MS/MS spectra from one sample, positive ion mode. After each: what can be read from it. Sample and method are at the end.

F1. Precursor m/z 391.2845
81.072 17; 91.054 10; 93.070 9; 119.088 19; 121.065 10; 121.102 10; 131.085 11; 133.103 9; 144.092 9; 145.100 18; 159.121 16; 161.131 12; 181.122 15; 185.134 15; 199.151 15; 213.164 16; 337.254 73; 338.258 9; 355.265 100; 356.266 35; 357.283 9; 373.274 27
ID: The ion is C24H39O4+. May be an in-source fragment. RT = 3.8 min

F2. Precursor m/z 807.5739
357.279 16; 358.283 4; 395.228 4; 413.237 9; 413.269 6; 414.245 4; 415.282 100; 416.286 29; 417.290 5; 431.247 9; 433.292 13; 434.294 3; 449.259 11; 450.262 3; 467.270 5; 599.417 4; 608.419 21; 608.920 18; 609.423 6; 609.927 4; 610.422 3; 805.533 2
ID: The ion is C48H80NaO8+. A better scan would help confirm this. RT = 4.2 min.
Assigned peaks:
m/z 413.269 C26H37O4+
m/z 357.279 C24H37O2+

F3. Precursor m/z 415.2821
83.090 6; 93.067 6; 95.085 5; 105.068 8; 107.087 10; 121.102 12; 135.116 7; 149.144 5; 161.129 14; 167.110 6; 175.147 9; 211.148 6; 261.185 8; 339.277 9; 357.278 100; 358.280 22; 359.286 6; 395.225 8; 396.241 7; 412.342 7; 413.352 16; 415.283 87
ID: [M+Na]+ of C24H40O4; a weak lead is ChenoDeoxyCholic acid, CC(CCC(=O)O)C1CCC2C3C(O)CC4CC(O)CCC4(C)C3CCC12C or something close to it. Class: Steroids and steroid derivatives. RT = 4.2 min.
Structure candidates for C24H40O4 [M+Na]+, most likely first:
ChenoDeoxyCholic acid, CC(CCC(=O)O)C1CCC2C3C(O)CC4CC(O)CCC4(C)C3CCC12C: 0.07
Deoxycholic acid, CC(CCC(=O)O)C1CCC2C3CCC4CC(O)CCC4(C)C3CC(O)C12C: 0.05
something else: 0.88
Assigned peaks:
m/z 415.283 C24H40NaO4+ precursor
m/z 261.185 C17H25O2+ loss of C7H15NaO2
m/z 211.148 C16H19+
m/z 175.147 C13H19+
m/z 135.116 C10H15+
m/z 95.085 C7H11+

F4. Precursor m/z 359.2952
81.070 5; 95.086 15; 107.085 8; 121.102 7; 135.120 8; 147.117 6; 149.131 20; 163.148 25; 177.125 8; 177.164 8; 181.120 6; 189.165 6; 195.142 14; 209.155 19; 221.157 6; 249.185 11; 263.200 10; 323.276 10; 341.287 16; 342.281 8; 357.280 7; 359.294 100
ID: The ion is C24H39O2+. RT = 5.2 min

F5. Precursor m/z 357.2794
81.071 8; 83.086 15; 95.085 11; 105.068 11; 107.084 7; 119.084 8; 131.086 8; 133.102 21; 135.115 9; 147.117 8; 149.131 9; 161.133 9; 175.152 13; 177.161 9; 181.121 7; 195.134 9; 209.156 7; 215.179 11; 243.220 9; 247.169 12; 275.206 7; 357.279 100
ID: The ion is C24H37O2+. RT = 4.3 min

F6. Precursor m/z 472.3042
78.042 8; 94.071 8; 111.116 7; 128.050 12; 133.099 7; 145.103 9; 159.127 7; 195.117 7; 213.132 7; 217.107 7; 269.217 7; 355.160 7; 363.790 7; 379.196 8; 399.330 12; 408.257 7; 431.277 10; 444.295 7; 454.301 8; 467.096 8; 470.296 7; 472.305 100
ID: Tentative composition C26H43NNaO5+. A better scan would help confirm this. RT = 3.6 min

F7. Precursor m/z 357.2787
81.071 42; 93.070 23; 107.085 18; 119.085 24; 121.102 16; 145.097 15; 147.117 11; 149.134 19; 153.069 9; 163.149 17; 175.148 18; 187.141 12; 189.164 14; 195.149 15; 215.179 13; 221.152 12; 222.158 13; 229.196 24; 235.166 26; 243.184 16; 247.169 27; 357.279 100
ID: The ion is C24H37O2+. RT = 4.3 min

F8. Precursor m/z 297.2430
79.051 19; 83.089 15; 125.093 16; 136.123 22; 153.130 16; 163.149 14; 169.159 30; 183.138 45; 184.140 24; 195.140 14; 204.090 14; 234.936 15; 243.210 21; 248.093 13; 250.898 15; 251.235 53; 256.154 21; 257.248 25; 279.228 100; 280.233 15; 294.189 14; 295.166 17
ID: The ion is C18H33O3+. Much of the strong signal is not assigned to this ion. RT = 5.4 min

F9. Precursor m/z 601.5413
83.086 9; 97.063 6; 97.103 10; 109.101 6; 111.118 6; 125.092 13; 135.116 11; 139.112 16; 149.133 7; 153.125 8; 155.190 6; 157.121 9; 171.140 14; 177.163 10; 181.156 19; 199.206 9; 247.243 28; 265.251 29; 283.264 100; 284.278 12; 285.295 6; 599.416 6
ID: Tentative composition C36H73O6+. RT = 5.5 min.
Assigned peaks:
m/z 283.264 C18H35O2+
m/z 265.251 C18H33O+
m/z 247.243 C18H31+
m/z 199.206 C13H27O+
m/z 177.163 C13H21+
m/z 157.121 C9H17O2+
m/z 149.133 C11H17+
m/z 139.112 C9H15O+
m/z 135.116 C10H15+
m/z 109.101 C8H13+
m/z 83.086 C6H11+

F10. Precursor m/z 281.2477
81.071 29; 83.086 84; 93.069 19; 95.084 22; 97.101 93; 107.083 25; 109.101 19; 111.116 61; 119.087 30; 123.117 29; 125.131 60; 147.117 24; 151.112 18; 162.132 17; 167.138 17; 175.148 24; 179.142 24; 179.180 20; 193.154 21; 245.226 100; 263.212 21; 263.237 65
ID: Likely formula C18H32O2 ([M+H]+, ion C18H33O2+). RT = 5.0 min.
Assigned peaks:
m/z 263.237 C18H31O+ loss of H2O
m/z 245.226 C18H29+ loss of 2 H2O
m/z 179.180 C13H23+ loss of C5H10O2
m/z 179.142 C12H19O+ loss of C6H14O
m/z 151.112 C10H15O+ loss of C8H18O
m/z 147.117 C11H15+ loss of C7H18O2
m/z 123.117 C9H15+ loss of C9H18O2
m/z 111.116 C8H15+ loss of C10H18O2
m/z 109.101 C8H13+ loss of C10H20O2
m/z 97.101 C7H13+ loss of C11H20O2
m/z 93.069 C7H9+ loss of C11H24O2
m/z 83.086 C6H11+ loss of C12H22O2
m/z 81.071 C6H9+

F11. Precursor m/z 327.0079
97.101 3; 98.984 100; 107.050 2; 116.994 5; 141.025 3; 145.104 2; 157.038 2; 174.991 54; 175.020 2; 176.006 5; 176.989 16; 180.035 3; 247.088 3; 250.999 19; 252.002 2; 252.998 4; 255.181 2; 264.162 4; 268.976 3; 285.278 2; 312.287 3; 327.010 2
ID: Tentative composition C9H19Cl3O4P+. This spectrum alone may not be enough to confirm it. RT = 3.7 min

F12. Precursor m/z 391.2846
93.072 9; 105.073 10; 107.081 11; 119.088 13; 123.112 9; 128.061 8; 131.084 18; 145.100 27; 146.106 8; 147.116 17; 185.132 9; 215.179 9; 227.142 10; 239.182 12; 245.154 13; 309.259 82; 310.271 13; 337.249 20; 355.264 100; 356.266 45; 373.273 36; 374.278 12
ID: Tentatively 12-Ketolithocholic acid, CC(CCC(=O)O)C1CCC2C3CCC4CC(O)CCC4(C)C3CC(=O)C12C (C24H38O4, [M+H]+). Class: Steroids and steroid derivatives. RT = 3.9 min.
Structure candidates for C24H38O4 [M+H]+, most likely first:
12-Ketolithocholic acid, CC(CCC(=O)O)C1CCC2C3CCC4CC(O)CCC4(C)C3CC(=O)C12C: 0.57
CC(CCC(=O)O)C1CCC2C3CCC4CCCCC4(C)C3C(=O)C(O)C12C: 0.07
3beta-Hydroxy-11-oxo-5beta-cholan-24-oic Acid, CC(CCC(=O)O)C1CCC2C3CCC4CC(O)CCC4(C)C3C(=O)CC12C: 0.04
3a,7k-chenodeoxy-cholic-acid, CC(CCC(=O)O)C1CCC2C3C(=O)CC4CC(O)CCC4(C)C3CCC12C: 0.04
7beta-Hydroxy-12-oxo-5beta-cholan-24-oic Acid, CC(CCC(=O)O)C1CCC2C3C(O)CC4CCCCC4(C)C3CC(=O)C12C: 0.04
something else: 0.24
Assigned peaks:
m/z 373.273 C24H37O3+ loss of H2O
m/z 355.264 C24H35O2+ loss of 2 H2O
m/z 309.259 C23H33+ loss of CH6O4
m/z 245.154 C16H21O2+ loss of C8H18O2
m/z 215.179 C16H23+ loss of C8H16O4
m/z 185.132 C14H17+
m/z 147.116 C11H15+
m/z 145.100 C11H13+
m/z 131.084 C10H11+

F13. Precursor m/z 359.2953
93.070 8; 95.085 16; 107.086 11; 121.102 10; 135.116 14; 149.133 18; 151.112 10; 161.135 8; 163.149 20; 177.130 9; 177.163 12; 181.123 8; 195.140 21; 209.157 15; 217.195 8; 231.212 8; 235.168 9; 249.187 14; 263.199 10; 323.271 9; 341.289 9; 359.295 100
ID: Tentatively Lithocholic acid, CC(CCC(=O)O)C1CCC2C3CCC4CC(O)CCC4(C)C3CCC12C (C24H40O3, [M+H-H2O]+). Class: Steroids and steroid derivatives. RT = 5.2 min.
Structure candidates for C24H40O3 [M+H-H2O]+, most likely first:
Lithocholic acid, CC(CCC(=O)O)C1CCC2C3CCC4CC(O)CCC4(C)C3CCC12C: 0.52
CC(CCC(=O)O)C1CCC2C3CCC4(O)CCCCC4(C)C3CCC12C: 0.04
CC(CCC(=O)O)C1CCC2C3CCC4CCCC(O)C4(C)C3CCC12C: 0.04
something else: 0.40
Assigned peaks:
m/z 359.295 C24H39O2+ precursor
m/z 323.271 C24H35+ loss of 2 H2O
m/z 263.199 C17H27O2+ loss of C7H12
m/z 235.168 C15H23O2+ loss of C9H16
m/z 231.212 C17H27+ loss of C7H12O2
m/z 217.195 C16H25+ loss of C8H14O2
m/z 177.163 C13H21+ loss of C11H18O2
m/z 163.149 C12H19+ loss of C12H20O2
m/z 151.112 C10H15O+
m/z 135.116 C10H15+
m/z 107.086 C8H11+
m/z 95.085 C7H11+
m/z 93.070 C7H9+

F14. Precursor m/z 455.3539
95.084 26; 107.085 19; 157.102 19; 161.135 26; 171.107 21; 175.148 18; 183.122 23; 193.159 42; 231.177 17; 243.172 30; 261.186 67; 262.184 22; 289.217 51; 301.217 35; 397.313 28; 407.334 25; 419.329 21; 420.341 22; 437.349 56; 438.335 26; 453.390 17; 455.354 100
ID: Tentative composition C30H47O3+. RT = 4.6 min

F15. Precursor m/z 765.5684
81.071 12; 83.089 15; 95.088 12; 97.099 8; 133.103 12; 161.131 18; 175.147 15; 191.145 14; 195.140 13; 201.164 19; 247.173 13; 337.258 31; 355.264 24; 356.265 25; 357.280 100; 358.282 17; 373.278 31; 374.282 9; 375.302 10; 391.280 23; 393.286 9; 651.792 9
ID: Tentative composition C48H77O7+. RT = 3.8 min

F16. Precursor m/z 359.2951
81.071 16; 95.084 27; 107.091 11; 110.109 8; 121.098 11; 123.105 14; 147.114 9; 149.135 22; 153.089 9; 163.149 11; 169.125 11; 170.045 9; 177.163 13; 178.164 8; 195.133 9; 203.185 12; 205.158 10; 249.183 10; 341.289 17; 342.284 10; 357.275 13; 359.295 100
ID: The ion is C24H39O2+. RT = 5.2 min

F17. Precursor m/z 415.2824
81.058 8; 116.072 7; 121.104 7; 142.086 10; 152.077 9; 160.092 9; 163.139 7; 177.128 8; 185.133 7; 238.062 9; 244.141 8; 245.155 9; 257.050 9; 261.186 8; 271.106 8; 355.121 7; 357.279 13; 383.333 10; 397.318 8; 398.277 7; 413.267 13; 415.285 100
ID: [M+Na]+ of C24H40O4; a weak lead is Deoxycholic acid, CC(CCC(=O)O)C1CCC2C3CCC4CC(O)CCC4(C)C3CC(O)C12C or something close to it. RT = 4.2 min

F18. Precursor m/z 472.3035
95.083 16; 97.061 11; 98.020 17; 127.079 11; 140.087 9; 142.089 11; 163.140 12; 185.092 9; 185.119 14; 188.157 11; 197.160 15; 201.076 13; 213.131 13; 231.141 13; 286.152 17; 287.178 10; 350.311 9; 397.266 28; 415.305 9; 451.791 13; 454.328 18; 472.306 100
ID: Tentative composition C26H43NNaO5+. RT = 3.7 min

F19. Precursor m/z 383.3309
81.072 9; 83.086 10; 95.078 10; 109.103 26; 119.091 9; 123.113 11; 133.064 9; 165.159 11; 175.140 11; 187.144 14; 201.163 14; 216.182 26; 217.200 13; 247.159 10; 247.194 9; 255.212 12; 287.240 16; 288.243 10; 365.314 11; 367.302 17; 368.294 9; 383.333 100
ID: Tentative composition C27H43O+. RT = 4.3 min

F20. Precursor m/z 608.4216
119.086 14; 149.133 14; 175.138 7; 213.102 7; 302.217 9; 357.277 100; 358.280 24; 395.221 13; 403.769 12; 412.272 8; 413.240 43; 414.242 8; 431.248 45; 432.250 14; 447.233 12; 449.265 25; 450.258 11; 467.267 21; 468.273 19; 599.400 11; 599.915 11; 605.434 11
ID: Fragments with one fitting formula: 149.133 C11H17+, 119.086 C9H11+. RT = 4.2 min

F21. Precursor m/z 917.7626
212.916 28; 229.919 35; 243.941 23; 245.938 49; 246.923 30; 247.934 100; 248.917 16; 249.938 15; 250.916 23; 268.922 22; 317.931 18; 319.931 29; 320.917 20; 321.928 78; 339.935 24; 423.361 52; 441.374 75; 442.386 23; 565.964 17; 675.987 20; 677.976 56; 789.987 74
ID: Tentative composition C60H101O6+. A better scan would help confirm this. Much of the strong signal is not assigned to this ion. RT = 5.6 min

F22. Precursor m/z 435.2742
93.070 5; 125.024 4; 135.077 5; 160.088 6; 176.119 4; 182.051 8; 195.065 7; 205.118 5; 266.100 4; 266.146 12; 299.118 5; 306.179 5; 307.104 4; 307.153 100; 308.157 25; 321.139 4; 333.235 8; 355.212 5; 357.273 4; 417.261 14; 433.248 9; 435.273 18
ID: Mass differences fit H2O to 417.261. Fragments with one fitting formula: 93.070 C7H9+. RT = 5.1 min
